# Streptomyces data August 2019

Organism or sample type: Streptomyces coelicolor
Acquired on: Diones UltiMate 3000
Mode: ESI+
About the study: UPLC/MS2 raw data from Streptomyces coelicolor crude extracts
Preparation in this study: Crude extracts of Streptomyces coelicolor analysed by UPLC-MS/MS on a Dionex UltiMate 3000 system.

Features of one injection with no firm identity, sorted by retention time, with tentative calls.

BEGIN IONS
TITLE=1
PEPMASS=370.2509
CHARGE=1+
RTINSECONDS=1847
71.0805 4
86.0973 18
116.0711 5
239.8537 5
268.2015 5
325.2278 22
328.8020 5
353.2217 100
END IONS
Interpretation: Low-mass fragments fit 116.0711 C5H10NO2+, 86.0973 C5H12N+.

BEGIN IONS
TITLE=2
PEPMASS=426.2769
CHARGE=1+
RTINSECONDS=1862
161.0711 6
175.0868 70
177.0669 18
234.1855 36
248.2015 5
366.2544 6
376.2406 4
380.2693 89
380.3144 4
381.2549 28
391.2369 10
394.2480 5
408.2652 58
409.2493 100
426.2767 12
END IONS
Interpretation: Unassigned.

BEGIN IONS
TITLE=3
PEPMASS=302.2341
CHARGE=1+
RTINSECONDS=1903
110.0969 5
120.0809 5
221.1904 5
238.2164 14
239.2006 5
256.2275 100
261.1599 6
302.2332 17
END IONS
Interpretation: Low-mass fragments fit 110.0969 C7H12N+.

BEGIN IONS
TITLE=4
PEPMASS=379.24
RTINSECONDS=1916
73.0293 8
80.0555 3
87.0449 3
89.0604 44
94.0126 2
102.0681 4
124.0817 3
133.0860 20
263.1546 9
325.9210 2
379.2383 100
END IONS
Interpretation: Low-mass fragments fit 89.0604 C4H9O2+, 87.0449 C4H7O2+, 73.0293 C3H5O2+.

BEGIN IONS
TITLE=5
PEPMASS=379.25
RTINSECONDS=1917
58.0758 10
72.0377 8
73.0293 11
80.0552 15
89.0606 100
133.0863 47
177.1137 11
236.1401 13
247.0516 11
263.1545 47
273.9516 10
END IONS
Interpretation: Low-mass fragments fit 89.0606 C4H9O2+, 73.0293 C3H5O2+.

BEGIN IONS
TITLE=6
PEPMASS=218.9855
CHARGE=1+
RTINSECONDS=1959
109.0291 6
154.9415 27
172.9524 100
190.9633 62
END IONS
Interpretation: Reads as inorganic or metal-containing ion. (p = 0.80)

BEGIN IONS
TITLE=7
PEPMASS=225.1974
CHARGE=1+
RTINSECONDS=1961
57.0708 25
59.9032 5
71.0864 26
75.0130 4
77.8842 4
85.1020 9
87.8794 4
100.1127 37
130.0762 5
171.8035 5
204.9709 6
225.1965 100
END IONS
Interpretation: Low-mass fragments fit 100.1127 C6H14N+, 85.1020 C6H13+, 71.0864 C5H11+, 57.0708 C4H9+.

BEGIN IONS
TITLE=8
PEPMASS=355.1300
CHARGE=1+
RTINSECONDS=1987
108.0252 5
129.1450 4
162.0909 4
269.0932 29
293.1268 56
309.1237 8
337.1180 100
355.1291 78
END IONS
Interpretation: Unknown.

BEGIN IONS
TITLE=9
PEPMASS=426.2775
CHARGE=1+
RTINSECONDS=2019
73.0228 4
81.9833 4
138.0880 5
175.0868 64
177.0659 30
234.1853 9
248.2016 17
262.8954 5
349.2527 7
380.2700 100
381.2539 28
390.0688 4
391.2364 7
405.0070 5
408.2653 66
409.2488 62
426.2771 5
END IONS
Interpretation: No annotation.

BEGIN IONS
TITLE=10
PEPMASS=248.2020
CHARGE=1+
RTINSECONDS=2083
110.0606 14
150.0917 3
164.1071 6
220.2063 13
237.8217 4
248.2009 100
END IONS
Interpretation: No confident match or formula.

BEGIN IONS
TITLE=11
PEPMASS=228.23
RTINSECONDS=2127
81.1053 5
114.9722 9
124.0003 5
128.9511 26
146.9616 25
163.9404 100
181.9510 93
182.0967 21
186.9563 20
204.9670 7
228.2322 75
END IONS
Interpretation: Reads as inorganic or metal-containing ion. (p = 0.80)

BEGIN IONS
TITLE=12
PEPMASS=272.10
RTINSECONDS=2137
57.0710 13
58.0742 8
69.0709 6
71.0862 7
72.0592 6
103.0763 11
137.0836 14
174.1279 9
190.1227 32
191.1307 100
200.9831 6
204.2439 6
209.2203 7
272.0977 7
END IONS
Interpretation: Low-mass fragments fit 71.0862 C5H11+, 69.0709 C5H9+, 57.0710 C4H9+.

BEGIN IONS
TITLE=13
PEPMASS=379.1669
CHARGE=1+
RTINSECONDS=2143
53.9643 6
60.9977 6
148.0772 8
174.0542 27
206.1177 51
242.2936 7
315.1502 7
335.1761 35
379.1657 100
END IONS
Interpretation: Unknown.

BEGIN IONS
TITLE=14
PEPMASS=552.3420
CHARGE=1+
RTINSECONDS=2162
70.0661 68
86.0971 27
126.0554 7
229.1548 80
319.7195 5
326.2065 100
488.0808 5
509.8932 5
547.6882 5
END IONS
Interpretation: Low-mass fragments fit 86.0971 C5H12N+, 70.0661 C4H8N+.

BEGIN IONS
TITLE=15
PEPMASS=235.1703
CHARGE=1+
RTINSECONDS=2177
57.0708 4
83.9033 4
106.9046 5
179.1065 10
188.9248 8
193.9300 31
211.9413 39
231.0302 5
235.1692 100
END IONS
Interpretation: Low-mass fragments fit 57.0708 C4H9+.
